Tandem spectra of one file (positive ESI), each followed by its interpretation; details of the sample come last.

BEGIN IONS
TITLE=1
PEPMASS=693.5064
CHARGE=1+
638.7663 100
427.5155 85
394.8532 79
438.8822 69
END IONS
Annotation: Ion formula probably C39H74KO7+. Another ion of the same compound would help confirm this. Much of the strong signal is not assigned to this ion. It comes off at 15.0 min. CE 30.

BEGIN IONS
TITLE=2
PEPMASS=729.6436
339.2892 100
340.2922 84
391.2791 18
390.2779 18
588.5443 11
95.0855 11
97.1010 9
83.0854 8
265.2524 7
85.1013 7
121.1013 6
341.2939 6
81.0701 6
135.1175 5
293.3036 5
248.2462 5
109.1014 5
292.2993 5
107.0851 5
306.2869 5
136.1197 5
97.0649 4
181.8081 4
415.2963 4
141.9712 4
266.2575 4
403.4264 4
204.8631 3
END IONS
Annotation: Small ions: 121.1013 C9H13+, 109.1014 C8H13+, 107.0851 C8H11+, 97.1010 C7H13+, 95.0855 C7H11+, 85.1013 C6H13+, 83.0854 C6H11+, 81.0701 C6H9+. No confident formula. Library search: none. The spectrum may be mixed. It comes off at 15.0 min. CE 30.

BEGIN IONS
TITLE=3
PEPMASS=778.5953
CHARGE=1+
339.2891 100 C21H39O3+
184.0730 13 C5H15NO4P+
340.2931 6
END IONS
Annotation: Likely the lipid PS O-36:0 (C42H84NO9P, [M+H]+). Confidence 0.76. It comes off at 15.0 min. CE 30.

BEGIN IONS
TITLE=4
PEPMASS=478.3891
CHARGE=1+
88.1118 100 C5H14N+
161.2276 9
99.0442 9 C5H7O2+
118.5791 9
60.1536 8
END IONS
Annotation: Ion formula probably C29H52NO4+. Confidence 0.76. It comes off at 15.0 min. CE 30.

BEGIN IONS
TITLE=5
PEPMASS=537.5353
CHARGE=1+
282.2788 100 C18H36NO+
299.3060 39 C18H39N2O+
281.2948 32 C18H37N2+
537.5355 5 C34H69N2O2+ (precursor)
283.2818 3
END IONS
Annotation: [M+H]+ of C34H68N2O2; probably N-[2-(hexadecanoylamino)ethyl]hexadecanamide, CCCCCCCCCCCCCCCC(=O)NCCNC(=O)CCCCCCCCCCCCCCC or a near isomer. Likely class: Fatty Acyls. Confidence 0.72. It comes off at 15.0 min. CE 30.
Chance of each structure for C34H68N2O2 [M+H]+: N-[2-(hexadecanoylamino)ethyl]hexadecanamide, CCCCCCCCCCCCCCCC(=O)NCCNC(=O)CCCCCCCCCCCCCCC: 72%; 2-hexyl-N-[2-(2-hexyldecanoylamino)ethyl]decanamide, CCCCCCCCC(CCCCCC)C(=O)NCCNC(=O)C(CCCCCC)CCCCCCCC: 4%; none of these: 24%

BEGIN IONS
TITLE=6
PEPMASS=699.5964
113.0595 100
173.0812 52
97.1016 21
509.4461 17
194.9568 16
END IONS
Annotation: Ion formula probably C41H80NO7+. What was isolated is the M+1 isotope of that ion. Confidence 0.60. It comes off at 14.9 min. CE 30.

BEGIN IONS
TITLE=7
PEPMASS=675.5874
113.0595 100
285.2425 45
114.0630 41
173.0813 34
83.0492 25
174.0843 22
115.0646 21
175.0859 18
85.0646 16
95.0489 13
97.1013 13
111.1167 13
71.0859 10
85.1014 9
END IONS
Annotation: Small ions: 113.0595 C6H9O2+, 111.1167 C8H15+, 97.1013 C7H13+, 95.0489 C6H7O+, 85.1014 C6H13+, 85.0646 C5H9O+, 83.0492 C5H7O+, 71.0859 C5H11+. No confident formula. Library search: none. It comes off at 14.9 min. CE 30.

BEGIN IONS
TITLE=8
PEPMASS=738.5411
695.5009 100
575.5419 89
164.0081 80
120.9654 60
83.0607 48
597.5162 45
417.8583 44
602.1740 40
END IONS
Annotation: Ion formula probably C40H78NNaO7P+. A better scan would help confirm this. It comes off at 14.9 min. CE 30.

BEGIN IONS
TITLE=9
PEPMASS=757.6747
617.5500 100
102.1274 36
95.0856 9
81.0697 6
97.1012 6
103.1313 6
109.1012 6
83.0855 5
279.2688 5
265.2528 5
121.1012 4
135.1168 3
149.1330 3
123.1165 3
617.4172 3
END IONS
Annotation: Ion formula probably C45H90NO7+. What was isolated is the M+1 isotope of that ion. It comes off at 14.9 min. CE 30.

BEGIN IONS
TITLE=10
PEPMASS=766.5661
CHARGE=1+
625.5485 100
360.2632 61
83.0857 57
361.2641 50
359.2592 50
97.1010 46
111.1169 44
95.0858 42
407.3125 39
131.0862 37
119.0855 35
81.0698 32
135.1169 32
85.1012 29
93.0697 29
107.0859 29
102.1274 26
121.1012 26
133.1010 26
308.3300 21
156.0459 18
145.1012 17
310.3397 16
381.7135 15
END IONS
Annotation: Small ions: 145.1012 C11H13+, 135.1169 C10H15+, 133.1010 C10H13+, 121.1012 C9H13+, 119.0855 C9H11+, 111.1169 C8H15+, 102.1274 C6H16N+, 97.1010 C7H13+, 95.0858 C7H11+, 93.0697 C7H9+, 85.1012 C6H13+, 83.0857 C6H11+, 81.0698 C6H9+. No confident formula. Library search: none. It comes off at 14.9 min. CE 30.

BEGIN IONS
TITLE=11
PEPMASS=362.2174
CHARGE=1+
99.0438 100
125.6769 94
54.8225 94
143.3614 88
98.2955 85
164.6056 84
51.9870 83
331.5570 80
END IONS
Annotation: Ion formula probably C17H32NO7+. A better scan would help confirm this. Much of the strong signal is not assigned to this ion. It comes off at 15.0 min. CE 30.

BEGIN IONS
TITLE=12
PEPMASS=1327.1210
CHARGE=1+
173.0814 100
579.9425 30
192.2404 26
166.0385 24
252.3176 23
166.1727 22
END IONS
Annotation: Ion formula probably C78H152NO14+. Another ion of the same compound would help confirm this. It comes off at 15.0 min. CE 30.

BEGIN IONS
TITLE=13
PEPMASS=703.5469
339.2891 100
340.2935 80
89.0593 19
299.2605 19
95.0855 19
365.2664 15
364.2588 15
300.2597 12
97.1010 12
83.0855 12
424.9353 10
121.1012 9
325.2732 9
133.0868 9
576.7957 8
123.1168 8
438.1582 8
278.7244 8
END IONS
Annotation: Composition C39H77NO7P+; not identified further. Likely class: Glycerophospholipids. What was isolated is the M+1 isotope of that ion. Confidence 0.97. It comes off at 15.0 min. CE 30.

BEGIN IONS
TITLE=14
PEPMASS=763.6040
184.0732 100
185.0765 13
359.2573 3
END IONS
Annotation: Likely the lipid PC 34:0 (C42H84NO8P, [M+H]+). What was isolated is the M+1 isotope of that ion. Confidence 0.88. It comes off at 15.0 min. CE 30.

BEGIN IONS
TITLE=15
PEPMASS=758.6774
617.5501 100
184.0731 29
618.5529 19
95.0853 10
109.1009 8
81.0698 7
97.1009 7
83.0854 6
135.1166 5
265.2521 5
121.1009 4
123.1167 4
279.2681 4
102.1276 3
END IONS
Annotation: Small ions: 109.1009 C8H13+, 97.1009 C7H13+, 95.0853 C7H11+, 83.0854 C6H11+, 81.0698 C6H9+. Formula candidates: C45H93NO5P+ (87% of fragment height). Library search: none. The spectrum may be mixed. It comes off at 15.0 min. CE 30.

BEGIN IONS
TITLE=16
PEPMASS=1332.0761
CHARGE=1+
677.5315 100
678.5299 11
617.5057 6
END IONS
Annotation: Ion formula probably C78H148NaO14+. Another ion of the same compound would help confirm this. Much of the strong signal is not assigned to this ion. It comes off at 15.0 min. CE 30.

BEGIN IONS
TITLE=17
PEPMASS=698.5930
113.0597 100 C6H9O2+
173.0808 54 C8H13O4+
95.0487 25 C6H7O+
576.7204 23
END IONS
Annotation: Ion formula probably C41H80NO7+. A better scan would help confirm this. Confidence 0.70. It comes off at 14.9 min. CE 30.

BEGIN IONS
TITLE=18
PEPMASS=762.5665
184.0732 100 C5H15NO4P+
END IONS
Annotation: Tentatively the lipid PC 33:1;O (C41H81NO9P, [M]+). Confidence 0.87. The spectrum may be mixed. It comes off at 15.0 min. CE 30.

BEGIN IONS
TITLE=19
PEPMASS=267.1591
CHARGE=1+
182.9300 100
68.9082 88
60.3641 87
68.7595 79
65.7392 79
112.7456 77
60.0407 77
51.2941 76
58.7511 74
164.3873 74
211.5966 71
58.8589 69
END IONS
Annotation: Ion formula probably C15H23O4+. A better scan would help confirm this. Much of the strong signal is not assigned to this ion. It comes off at 14.9 min. CE 30.

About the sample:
MS platform: Thermo Orbitrap ID-X Tribrid
Study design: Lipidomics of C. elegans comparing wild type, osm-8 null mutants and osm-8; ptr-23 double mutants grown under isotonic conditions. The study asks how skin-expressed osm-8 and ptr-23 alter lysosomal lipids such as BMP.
Sample: run type: pooled QC; method: positive mode lipidomics, C18; material: Worms; chromatography: Reversed phase; Thermo Accucore Vanquish C18+ UHPLC (100 x 2.1mm, 1.5um)
Data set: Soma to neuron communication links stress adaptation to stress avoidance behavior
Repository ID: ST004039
